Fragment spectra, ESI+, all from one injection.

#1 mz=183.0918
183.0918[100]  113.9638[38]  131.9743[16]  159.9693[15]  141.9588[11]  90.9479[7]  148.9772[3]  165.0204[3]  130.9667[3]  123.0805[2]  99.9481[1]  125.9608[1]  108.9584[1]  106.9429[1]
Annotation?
Reads as inorganic or metal-containing ion. It comes off at 6.7 min.

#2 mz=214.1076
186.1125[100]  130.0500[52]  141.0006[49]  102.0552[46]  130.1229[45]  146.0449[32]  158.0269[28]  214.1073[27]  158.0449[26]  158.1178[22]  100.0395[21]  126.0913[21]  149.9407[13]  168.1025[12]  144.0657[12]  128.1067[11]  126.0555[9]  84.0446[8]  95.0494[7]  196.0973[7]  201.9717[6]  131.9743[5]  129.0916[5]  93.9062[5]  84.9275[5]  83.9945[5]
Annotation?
Ion C10H16NO4+, likely [M+H]+ of C10H15NO4; structure open. It comes off at 7.2 min.
Peaks: 84.0446: C4H6NO+; 95.0494: C6H7O+; 100.0395: C4H6NO2+; 102.0552: C4H8NO2+; 126.0555: C6H8NO2+ loss of C4H8O2; 126.0913: C7H12NO+ loss of C3H4O3; 128.1067: C7H14NO+ loss of C3H2O3; 129.0916: C7H13O2+ loss of C3H3NO2; 130.0500: C5H8NO3+ loss of C5H8O; 130.1229: C7H16NO+ loss of C3O3; 144.0657: C6H10NO3+ loss of C4H6O; 146.0449: C5H8NO4+ loss of C5H8; 158.0449: C6H8NO4+ loss of C4H8; 158.1178: C8H16NO2+ loss of C2O2; 168.1025: C9H14NO2+ loss of CH2O2; 186.1125: C9H16NO3+ loss of CO; 196.0973: C10H14NO3+ loss of H2O; 214.1073: C10H16NO4+ (precursor)

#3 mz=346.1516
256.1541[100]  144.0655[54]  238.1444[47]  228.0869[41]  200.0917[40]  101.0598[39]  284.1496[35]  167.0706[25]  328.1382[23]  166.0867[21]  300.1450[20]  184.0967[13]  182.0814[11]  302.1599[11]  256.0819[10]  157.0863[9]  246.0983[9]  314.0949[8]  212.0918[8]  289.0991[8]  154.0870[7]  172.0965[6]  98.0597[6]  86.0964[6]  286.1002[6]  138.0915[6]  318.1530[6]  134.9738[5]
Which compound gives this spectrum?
Ion C15H24NO8+, likely [M+H]+ of C15H23NO8; structure open. It comes off at 7.5 min.
Peaks: 86.0964: C5H12N+; 98.0597: C5H8NO+; 101.0598: C5H9O2+; 138.0915: C8H12NO+; 144.0655: C6H10NO3+; 154.0870: C8H12NO2+; 157.0863: C8H13O3+; 166.0867: C9H12NO2+; 167.0706: C9H11O3+; 172.0965: C8H14NO3+; 182.0814: C9H12NO3+; 184.0967: C9H14NO3+; 200.0917: C9H14NO4+; 212.0918: C10H14NO4+; 228.0869: C10H14NO5+; 238.1444: C13H20NO3+; 246.0983: C10H16NO6+; 256.0819: C11H14NO6+ loss of C4H10O2; 256.1541: C13H22NO4+ loss of C2H2O4; 284.1496: C14H22NO5+ loss of CH2O3; 300.1450: C14H22NO6+ loss of CH2O2; 302.1599: C14H24NO6+ loss of CO2; 318.1530: C14H24NO7+ loss of CO; 328.1382: C15H22NO7+ loss of H2O

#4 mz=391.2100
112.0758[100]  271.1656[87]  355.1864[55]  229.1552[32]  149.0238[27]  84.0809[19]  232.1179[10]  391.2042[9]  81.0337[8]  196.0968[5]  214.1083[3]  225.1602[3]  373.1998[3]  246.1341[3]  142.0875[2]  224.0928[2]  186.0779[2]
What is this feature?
Ion C17H31N2O8+, likely [M+H]+ of C17H30N2O8; structure open. Likely class: Carboxylic acids and derivatives. It comes off at 6.2 min.
Peaks: 81.0337: C5H5O+; 84.0809: C5H10N+; 112.0758: C6H10NO+; 149.0238: C8H5O3+; 196.0968: C10H14NO3+; 229.1552: C11H21N2O3+; 232.1179: C10H18NO5+; 271.1656: C13H23N2O4+; 355.1864: C17H27N2O6+ loss of 2 H2O; 391.2042: C17H31N2O8+ (precursor)

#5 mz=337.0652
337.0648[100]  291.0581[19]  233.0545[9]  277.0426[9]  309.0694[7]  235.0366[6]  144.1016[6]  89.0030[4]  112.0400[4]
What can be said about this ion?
Tentative formulas, best first: C12H14N2NaO8+ 0.30. Mass differences fit CO to 309.0694, CH2O2 to 291.0581, C2H4O2 to 277.0426. Low-mass fragments fit 112.0400 C5H6NO2+. It comes off at 6.3 min.

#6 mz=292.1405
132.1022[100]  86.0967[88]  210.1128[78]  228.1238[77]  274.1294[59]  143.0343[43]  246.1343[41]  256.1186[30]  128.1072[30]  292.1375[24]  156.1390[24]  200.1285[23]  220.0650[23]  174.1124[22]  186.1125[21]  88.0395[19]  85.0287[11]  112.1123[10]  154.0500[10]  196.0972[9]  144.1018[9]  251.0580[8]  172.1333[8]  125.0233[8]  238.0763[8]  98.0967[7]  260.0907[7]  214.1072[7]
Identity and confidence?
Ion C12H22NO7+, likely [M+H]+ of C12H21NO7; structure open. Likely class: Carboxylic acids and derivatives. It comes off at 6.5 min.
Structure candidates for C12H21NO7 [M+H]+, most likely first: 0.06 CC(C)CC(N=CC1(O)OCC(O)C(O)C1O)C(=O)O; 0.04 CC(C)CC(NCC1(O)OC(CO)C(=O)C1O)C(=O)O (in silico); 0.90 something else
Peaks: 85.0287: C4H5O2+; 86.0967: C5H12N+; 88.0395: C3H6NO2+; 98.0967: C6H12N+; 112.1123: C7H14N+; 125.0233: C6H5O3+; 128.1072: C7H14NO+; 132.1022: C6H14NO2+; 143.0343: C6H7O4+; 144.1018: C7H14NO2+; 154.0500: C7H8NO3+; 156.1390: C9H18NO+; 172.1333: C9H18NO2+; 174.1124: C8H16NO3+; 186.1125: C9H16NO3+; 196.0972: C10H14NO3+ loss of C2H8O4; 200.1285: C10H18NO3+ loss of C2H4O4; 210.1128: C11H16NO3+ loss of CH6O4; 214.1072: C10H16NO4+ loss of C2H6O3; 228.1238: C11H18NO4+ loss of CH2O2 + H2O; 246.1343: C11H20NO5+ loss of CH2O2; 256.1186: C12H18NO5+ loss of 2 H2O; 274.1294: C12H20NO6+ loss of H2O; 292.1375: C12H22NO7+ (precursor)

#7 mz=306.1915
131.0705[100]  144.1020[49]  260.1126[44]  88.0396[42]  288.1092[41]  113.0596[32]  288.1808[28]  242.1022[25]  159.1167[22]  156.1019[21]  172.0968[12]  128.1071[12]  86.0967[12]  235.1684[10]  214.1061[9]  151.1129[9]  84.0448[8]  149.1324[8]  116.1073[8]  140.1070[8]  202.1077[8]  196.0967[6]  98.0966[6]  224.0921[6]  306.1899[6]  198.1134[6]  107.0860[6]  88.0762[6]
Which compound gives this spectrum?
Ion C14H28NO6+, likely [M+H]+ of C14H27NO6; structure open. It comes off at 5.4 min.
Peaks: 84.0448: C4H6NO+; 86.0967: C5H12N+; 88.0396: C3H6NO2+; 88.0762: C4H10NO+; 98.0966: C6H12N+; 107.0860: C8H11+; 113.0596: C6H9O2+; 116.1073: C6H14NO+; 128.1071: C7H14NO+; 131.0705: C6H11O3+; 140.1070: C8H14NO+; 144.1020: C7H14NO2+; 149.1324: C11H17+; 151.1129: C10H15O+; 156.1019: C8H14NO2+; 159.1167: C12H15+; 172.0968: C8H14NO3+; 202.1077: C9H16NO4+; 288.1808: C14H26NO5+ loss of H2O; 306.1899: C14H28NO6+ (precursor)

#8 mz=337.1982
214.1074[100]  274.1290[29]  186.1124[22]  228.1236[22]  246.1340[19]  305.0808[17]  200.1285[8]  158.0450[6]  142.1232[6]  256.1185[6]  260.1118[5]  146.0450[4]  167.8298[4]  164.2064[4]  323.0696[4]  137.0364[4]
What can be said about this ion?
Tentative composition C14H29N2O7+. Much of the strong signal is not assigned to this ion. It comes off at 5.3 min.

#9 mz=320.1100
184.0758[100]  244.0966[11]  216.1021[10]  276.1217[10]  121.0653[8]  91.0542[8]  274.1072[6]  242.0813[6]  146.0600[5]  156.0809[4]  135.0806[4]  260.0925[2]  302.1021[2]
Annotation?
Tentative formulas, best first: C14H19NNaO6+ 0.24. Mass differences fit CO2 to 276.1217. Low-mass fragments fit 91.0542 C7H7+. It comes off at 7.3 min.

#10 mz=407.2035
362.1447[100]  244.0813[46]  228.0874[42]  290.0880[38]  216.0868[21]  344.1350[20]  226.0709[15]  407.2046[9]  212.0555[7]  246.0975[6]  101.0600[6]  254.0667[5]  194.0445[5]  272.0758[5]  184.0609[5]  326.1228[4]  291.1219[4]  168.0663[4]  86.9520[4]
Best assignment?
Mass differences fit C2H7N to 362.1447. It comes off at 7.0 min.

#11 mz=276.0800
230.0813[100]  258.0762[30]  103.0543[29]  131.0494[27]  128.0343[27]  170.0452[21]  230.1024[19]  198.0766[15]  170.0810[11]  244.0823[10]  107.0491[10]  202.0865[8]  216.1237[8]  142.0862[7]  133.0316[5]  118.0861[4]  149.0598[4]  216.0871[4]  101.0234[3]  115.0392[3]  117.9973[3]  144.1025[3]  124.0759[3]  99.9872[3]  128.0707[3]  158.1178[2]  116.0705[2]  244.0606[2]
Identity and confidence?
Low-mass fragments fit 103.0543 C8H7+. It comes off at 6.5 min.

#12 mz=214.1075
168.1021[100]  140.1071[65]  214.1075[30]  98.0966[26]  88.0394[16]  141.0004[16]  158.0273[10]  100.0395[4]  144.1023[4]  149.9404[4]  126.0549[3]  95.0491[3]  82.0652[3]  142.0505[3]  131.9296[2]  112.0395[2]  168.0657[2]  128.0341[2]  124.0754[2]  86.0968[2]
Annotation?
Ion C10H16NO4+, likely [M+H]+ of C10H15NO4; structure open. Likely class: Carboxylic acids and derivatives. It comes off at 6.2 min.
Structure candidates for C10H15NO4 [M+H]+, most likely first: 0.34 2-(2,4-dioxopyrrolidin-1-yl)-4-methylpentanoic acid, CC(C)CC(C(=O)O)N1CC(=O)CC1=O; 0.06 2-(2,5-dihydroxypyrrol-1-yl)-4-methylpentanoic acid, CC(C)CC(C(=O)O)n1c(O)ccc1O; 0.60 something else
Peaks: 88.0394: C3H6NO2+; 98.0966: C6H12N+; 100.0395: C4H6NO2+; 140.1071: C8H14NO+ loss of C2H2O3; 144.1023: C7H14NO2+ loss of C3H2O2; 168.1021: C9H14NO2+ loss of CH2O2; 214.1075: C10H16NO4+ (precursor)

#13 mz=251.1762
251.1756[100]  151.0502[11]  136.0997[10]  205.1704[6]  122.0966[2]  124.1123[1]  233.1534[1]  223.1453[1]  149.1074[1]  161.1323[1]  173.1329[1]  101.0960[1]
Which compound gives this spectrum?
Ion C14H23N2O2+, likely [M+H]+ of C14H22N2O2; structure open. Likely class: Carboxylic acids and derivatives. It comes off at 7.2 min.
Peaks: 101.0960: C6H13O+; 122.0966: C8H12N+; 124.1123: C8H14N+; 136.0997: C8H12N2+•; 149.1074: C9H13N2+; 151.0502: C7H7N2O2+; 161.1323: C12H17+ loss of C2H6N2O2; 173.1329: C13H17+ loss of CH6N2O2; 205.1704: C13H21N2+ loss of CH2O2; 223.1453: C12H19N2O2+ loss of C2H4; 251.1756: C14H23N2O2+ (precursor)

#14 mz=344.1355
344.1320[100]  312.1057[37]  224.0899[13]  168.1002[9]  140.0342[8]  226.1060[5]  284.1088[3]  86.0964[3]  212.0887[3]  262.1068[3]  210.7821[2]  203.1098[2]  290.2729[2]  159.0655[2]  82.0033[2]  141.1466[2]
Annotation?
Low-mass fragments fit 140.0342 C6H6NO3+, 86.0964 C5H12N+. It comes off at 7.3 min.

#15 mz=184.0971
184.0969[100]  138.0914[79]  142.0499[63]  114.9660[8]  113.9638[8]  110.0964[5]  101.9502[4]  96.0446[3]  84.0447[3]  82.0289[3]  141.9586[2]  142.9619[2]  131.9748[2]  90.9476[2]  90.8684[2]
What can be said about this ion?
Ion C9H14NO3+, likely [M+H]+ of C9H13NO3; structure open. It comes off at 7.2 min.
Structure candidates for C9H13NO3 [M+H]+, most likely first: 0.05 1-but-3-enyl-5-oxopyrrolidine-2-carboxylic acid, C=CCCN1C(=O)CCC1C(=O)O; 0.05 2-(furan-2-ylamino)-3-methylbutanoic acid, CC(C)C(Nc1ccco1)C(=O)O; 0.90 something else
Peaks: 110.0964: C7H12N+ loss of C2H2O3; 138.0914: C8H12NO+ loss of CH2O2; 142.0499: C6H8NO3+ loss of C3H6; 184.0969: C9H14NO3+ (precursor)

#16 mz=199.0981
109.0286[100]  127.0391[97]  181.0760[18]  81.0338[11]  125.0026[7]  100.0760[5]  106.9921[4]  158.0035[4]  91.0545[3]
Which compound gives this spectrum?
Tentative composition C10H15O4+. It comes off at 6.8 min.
Peaks: 81.0338: C5H5O+; 109.0286: C6H5O2+ loss of C4H10O2; 127.0391: C6H7O3+ loss of C4H8O

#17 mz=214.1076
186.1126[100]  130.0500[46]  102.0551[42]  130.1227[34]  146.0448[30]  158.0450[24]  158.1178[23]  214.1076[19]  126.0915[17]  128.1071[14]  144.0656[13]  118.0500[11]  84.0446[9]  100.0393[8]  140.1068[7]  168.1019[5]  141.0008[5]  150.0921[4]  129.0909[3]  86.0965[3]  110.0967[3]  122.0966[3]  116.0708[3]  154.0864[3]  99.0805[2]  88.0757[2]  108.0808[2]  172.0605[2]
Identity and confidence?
Ion C10H16NO4+, likely [M+H]+ of C10H15NO4; structure open. It comes off at 5.4 min.
Peaks: 84.0446: C4H6NO+; 100.0393: C4H6NO2+; 102.0551: C4H8NO2+; 118.0500: C4H8NO3+ loss of C6H8O; 126.0915: C7H12NO+ loss of C3H4O3; 128.1071: C7H14NO+ loss of C3H2O3; 130.0500: C5H8NO3+ loss of C5H8O; 130.1227: C7H16NO+ loss of C3O3; 140.1068: C8H14NO+ loss of C2H2O3; 144.0656: C6H10NO3+ loss of C4H6O; 146.0448: C5H8NO4+ loss of C5H8; 158.0450: C6H8NO4+ loss of C4H8; 158.1178: C8H16NO2+ loss of C2O2; 168.1019: C9H14NO2+ loss of CH2O2; 186.1126: C9H16NO3+ loss of CO; 214.1076: C10H16NO4+ (precursor)

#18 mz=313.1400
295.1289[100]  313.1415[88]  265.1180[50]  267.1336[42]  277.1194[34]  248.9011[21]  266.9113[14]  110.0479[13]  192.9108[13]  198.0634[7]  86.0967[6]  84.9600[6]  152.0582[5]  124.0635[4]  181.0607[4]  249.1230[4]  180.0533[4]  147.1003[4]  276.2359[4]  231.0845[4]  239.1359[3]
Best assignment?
Ion C14H21N2O6+, likely [M+H]+ of C14H20N2O6; structure open. It comes off at 6.2 min.
Peaks: 86.0967: C5H12N+; 110.0479: C5H6N2O+•; 181.0607: C8H9N2O3+; 249.1230: C13H17N2O3+ loss of CH2O2 + H2O; 265.1180: C13H17N2O4+ loss of CH4O2; 267.1336: C13H19N2O4+ loss of CH2O2; 277.1194: C14H17N2O4+ loss of 2 H2O; 295.1289: C14H19N2O5+ loss of H2O; 313.1415: C14H21N2O6+ (precursor)

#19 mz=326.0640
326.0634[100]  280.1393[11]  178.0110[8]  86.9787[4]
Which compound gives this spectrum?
The ion is C15H13NNaO6+. Another ion of the same compound would help confirm this. It comes off at 7.6 min.

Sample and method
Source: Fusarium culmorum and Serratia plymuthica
Instrument: Q-Exactive
Preparation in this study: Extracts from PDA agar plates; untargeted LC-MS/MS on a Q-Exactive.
Medium: PDA agar
Treatment: co-culture interaction zone
Study: Fusarium - Serratia Interaction
Tags: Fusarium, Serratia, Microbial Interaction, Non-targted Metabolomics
